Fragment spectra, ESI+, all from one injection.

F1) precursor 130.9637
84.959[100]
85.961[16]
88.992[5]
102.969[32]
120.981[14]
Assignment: Reads as inorganic or metal-containing ion. (p = 0.80). Observed at 37 s.

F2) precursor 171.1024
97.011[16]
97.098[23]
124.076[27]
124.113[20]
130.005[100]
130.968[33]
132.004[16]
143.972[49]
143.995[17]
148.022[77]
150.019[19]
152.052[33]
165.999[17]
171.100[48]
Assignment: Unknown. Observed at 158 s.

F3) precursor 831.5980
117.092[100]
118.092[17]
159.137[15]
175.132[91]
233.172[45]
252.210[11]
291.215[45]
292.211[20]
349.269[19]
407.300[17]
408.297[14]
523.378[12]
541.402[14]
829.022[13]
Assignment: Best ion formula, uncertain: C42H87O15+. A better scan would help confirm this. Observed at 370 s.

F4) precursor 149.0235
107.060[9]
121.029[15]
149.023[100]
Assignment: Losses from the precursor: CO to 121.029. Best ion formula, uncertain: C8H5O3+. May be an in-source fragment. (p = 0.65). Observed at 380 s.

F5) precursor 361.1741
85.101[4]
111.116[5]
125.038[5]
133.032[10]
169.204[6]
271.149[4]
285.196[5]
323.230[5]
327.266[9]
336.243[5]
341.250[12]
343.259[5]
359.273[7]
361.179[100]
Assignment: By mass alone: 111.116 C8H15+, 85.101 C6H13+. Observed at 398 s.

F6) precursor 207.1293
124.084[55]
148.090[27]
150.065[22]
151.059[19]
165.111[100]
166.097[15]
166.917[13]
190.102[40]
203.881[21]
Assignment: Losses from the precursor: NH3 to 190.102. Observed at 470 s.

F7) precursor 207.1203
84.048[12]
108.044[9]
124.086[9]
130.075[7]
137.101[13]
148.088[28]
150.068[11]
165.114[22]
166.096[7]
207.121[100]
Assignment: By mass alone: 124.086 C6H10N3+. Observed at 478 s.

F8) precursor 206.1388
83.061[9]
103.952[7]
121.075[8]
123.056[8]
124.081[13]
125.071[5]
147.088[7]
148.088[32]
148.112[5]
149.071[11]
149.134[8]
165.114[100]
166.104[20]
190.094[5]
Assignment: Best ion formula, uncertain: C10H16N5+. Another ion of the same compound would help confirm this. Observed at 582 s.

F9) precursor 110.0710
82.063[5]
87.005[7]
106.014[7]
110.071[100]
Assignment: Likely formula C5H7N3 ([M+H]+, ion C5H8N3+). Observed at 588 s.

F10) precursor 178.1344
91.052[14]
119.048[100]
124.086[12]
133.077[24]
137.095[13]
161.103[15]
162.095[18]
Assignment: Losses from the precursor: C2H7N to 133.077. Likely formula C10H15N3 ([M+H]+, ion C10H16N3+). Observed at 618 s.

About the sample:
Mass spectrometer: maXis
Study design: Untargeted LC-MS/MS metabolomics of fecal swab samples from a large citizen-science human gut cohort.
Run type: blank
Data set: AmericanGut3K dataset
